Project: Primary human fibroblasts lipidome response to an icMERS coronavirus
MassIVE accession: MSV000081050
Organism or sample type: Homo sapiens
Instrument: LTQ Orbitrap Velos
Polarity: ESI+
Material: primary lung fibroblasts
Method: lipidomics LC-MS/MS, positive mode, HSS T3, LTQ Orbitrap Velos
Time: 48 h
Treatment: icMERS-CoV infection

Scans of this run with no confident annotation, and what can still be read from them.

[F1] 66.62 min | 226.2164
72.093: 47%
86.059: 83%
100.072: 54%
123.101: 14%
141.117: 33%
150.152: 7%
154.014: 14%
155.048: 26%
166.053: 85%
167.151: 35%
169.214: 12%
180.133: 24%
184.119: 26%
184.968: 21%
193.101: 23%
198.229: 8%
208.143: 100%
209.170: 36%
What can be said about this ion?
Best ion formula, uncertain: C14H28NO+. Some main peaks are unassigned, so the spectrum may be mixed.

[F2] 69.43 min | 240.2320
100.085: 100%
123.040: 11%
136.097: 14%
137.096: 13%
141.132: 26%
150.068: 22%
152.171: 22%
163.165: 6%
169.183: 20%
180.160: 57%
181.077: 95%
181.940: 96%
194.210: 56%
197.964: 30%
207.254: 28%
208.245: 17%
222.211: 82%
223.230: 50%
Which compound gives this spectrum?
No annotation.

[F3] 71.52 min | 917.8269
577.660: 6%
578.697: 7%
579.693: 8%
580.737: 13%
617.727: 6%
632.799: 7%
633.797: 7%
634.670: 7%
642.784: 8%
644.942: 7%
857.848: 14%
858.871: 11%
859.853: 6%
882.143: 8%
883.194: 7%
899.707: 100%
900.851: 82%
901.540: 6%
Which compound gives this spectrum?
Best ion formula, uncertain: C57H109N2O6+. Another ion of the same compound would help confirm this. Some main peaks are unassigned, so the spectrum may be mixed.

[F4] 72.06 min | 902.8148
289.239: 5% "C16H33O4+"
577.612: 7%
579.588: 100% "C42H75+"
601.596: 19%
603.605: 52% "C41H79O2+"
605.573: 5%
629.630: 16%
631.740: 4%
633.783: 6%
867.885: 6%
884.868: 7%
885.900: 25%
What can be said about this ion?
Best ion formula, uncertain: C57H108NO6+.

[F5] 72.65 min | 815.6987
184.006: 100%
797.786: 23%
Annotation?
Best ion formula, uncertain: C47H96N2O6P+.

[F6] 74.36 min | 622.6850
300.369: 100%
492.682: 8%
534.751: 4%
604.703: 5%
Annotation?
Composition C42H88NO+; not identified further. This scan alone may not settle the call. Some main peaks are unassigned, so the spectrum may be mixed.

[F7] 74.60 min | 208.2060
136.112: 1% "C9H14N+ (C5H12 lost)"
138.128: 1% "C9H16N+ (C5H10 lost)"
152.143: 1% "C10H18N+ (C4H8 lost)"
164.143: 1% "C11H18N+ (C3H8 lost)"
166.159: 1% "C11H20N+ (C3H6 lost)"
179.131: 1%
206.191: 1%
208.206: 100% "C14H26N+ (precursor)"
Annotation?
Ion C14H26N+, likely [M+H]+ of C14H25N; structure open.

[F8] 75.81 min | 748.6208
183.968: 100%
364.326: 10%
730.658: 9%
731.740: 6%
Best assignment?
Best ion formula, uncertain: C42H87NO7P+. Some main peaks are unassigned, so the spectrum may be mixed.
